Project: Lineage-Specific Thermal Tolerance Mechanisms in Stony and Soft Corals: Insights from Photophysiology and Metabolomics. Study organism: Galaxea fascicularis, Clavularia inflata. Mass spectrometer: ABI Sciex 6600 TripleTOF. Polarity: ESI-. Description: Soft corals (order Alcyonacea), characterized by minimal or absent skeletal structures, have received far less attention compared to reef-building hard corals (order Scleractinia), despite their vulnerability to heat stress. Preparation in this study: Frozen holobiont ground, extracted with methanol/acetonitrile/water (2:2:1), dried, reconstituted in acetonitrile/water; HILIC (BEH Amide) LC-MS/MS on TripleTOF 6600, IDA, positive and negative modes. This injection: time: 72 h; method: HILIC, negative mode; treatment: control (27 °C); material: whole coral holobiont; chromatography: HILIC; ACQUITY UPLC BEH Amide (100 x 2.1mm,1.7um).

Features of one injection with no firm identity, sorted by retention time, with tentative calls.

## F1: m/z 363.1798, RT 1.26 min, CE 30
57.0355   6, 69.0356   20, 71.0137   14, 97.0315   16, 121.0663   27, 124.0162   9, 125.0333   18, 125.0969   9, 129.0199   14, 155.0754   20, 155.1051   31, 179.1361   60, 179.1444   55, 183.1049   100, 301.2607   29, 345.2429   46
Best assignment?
Best ion formula, uncertain: C20H27O6-. Much of the strong signal is not assigned to this ion. The spectrum may be mixed.

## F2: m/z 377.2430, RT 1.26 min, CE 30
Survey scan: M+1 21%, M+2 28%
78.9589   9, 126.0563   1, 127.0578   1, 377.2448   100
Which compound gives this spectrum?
C19H38O5P-; most likely C19H39O5P as [M-H]-. No structure assigned. A better scan would help confirm this. (p = 0.91).
Fragment ions: 78.9589 O3P-; 377.2448 C19H38O5P- (precursor)
Candidates for C19H39O5P [M-H]-, with the chance of each: 0.11 CCCCCCCCCCCCCCCCOCC1COP(=O)(O)O1; 0.89 not listed

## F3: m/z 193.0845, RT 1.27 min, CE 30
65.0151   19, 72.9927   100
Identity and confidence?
Best ion formula, uncertain: C11H13O3-. A better scan would help confirm this. (p = 0.85) The spectrum may be mixed.
Fragment ions: 72.9927 C2HO3-

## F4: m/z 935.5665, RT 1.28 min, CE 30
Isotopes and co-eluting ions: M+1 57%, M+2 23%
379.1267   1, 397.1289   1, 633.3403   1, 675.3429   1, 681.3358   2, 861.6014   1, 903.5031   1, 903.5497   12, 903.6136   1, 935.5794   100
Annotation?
Best ion formula, uncertain: C48H89O13P2-. A better scan would help confirm this. (p = 0.86).
Fragment ions: 903.5497 C47H85O12P2- (loss of CH4O); 935.5794 C48H89O13P2- (precursor)
Candidates for C48H90O13P2 [M-H]-, with the chance of each: 0.18 CCCCCC=CCC=CCC=CCCCCC(=O)OCC(COP(=O)(O)OCC(O)COP(=O)(O)O)OC(=O)CCCCCCCCCCCCCCCCCCCCCCC; 0.05 CCCCCC=CCC=CCC=CCCCCC(=O)OC(COC(=O)CCCCCCCCCCCCCCCCCCCCCCC)COP(=O)(O)OCC(O)COP(=O)(O)O; 0.03 CCCCCC=CCC=CCC=CCCCCCCCCC(=O)OCC(COP(=O)(O)OCC(O)COP(=O)(O)O)OC(=O)CCCCCCCCCCCCCCCCCCC; 0.74 not listed

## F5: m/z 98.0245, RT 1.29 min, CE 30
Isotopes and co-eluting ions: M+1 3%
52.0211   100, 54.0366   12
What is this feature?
Best ion formula, uncertain: C4H4NO2-. Possibly formed in the source.

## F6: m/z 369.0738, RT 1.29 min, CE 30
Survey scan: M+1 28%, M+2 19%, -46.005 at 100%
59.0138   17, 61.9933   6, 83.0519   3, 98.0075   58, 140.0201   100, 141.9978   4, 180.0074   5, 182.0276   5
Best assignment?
Tentative formulas, best first: C15H17N2O7S- (100% of fragment height). Assuming C15H17N2O7S-: peaks explained: 182.0276 C8H8NO2S-, 140.0201 C2H6NO6-, 98.0075 C4H4NS-, 59.0138 C2H3O2-.

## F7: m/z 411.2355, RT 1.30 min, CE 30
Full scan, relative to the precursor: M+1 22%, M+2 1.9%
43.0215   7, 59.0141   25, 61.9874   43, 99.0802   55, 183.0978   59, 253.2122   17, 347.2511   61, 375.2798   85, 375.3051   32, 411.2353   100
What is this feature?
Best ion formula, uncertain: C22H35O7-. A better scan would help confirm this. Much of the strong signal is not assigned to this ion.

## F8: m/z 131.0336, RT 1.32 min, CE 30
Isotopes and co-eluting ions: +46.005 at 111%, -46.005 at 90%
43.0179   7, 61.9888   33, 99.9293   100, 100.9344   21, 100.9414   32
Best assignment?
Best ion formula, uncertain: C5H7O4-. Much of the strong signal is not assigned to this ion.
